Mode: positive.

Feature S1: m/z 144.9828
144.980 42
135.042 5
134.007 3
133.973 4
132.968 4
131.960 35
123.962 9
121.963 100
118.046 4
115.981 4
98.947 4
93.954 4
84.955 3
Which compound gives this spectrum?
Reads as inorganic or metal-containing ion. RT = 279 s

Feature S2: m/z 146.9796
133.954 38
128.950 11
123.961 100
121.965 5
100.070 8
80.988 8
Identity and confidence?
Reads as inorganic or metal-containing ion. RT = 262 s

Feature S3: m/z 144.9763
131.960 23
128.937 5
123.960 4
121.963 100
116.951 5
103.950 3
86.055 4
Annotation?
Reads as inorganic or metal-containing ion. RT = 287 s

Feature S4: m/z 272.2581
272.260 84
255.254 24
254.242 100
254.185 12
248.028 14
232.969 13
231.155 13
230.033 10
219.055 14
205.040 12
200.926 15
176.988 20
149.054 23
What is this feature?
Best ion formula, uncertain: C16H34NO2+. Much of the strong signal is not assigned to this ion. RT = 232 s

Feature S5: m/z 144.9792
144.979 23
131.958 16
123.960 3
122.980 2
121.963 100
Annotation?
Reads as inorganic or metal-containing ion. RT = 299 s

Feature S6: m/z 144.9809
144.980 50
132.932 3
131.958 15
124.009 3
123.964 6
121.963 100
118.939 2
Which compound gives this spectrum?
Reads as inorganic or metal-containing ion. This scan alone may not settle the call. RT = 298 s

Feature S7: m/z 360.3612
360.363 100 precursor
352.946 1
342.370 1
340.364 2
320.930 1
316.915 1
305.181 1
289.920 1
269.300 3
268.299 13 C18H38N+ (loss of C7H8)
268.265 1
268.023 1
261.235 1
239.130 1
163.067 1
119.067 1
105.035 1
91.051 1
Which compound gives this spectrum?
Likely Cetalkonium, CCCCCCCCCCCCCCCC[N+](C)(C)Cc1ccccc1 or a close isomer (C25H46N, [M]+). Class: Benzene and substituted derivatives. RT = 258 s.
Ranked candidates for C25H46N [M]+: Cetalkonium, CCCCCCCCCCCCCCCC[N+](C)(C)Cc1ccccc1, p=47% | not listed, p=53%

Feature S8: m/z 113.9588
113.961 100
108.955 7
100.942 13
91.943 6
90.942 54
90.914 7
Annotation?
Reads as inorganic or metal-containing ion. This scan alone may not settle the call. RT = 230 s

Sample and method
Mass spectrometer: maXis
Run details: run type: blank
Title: DrugMetabolism
Tags: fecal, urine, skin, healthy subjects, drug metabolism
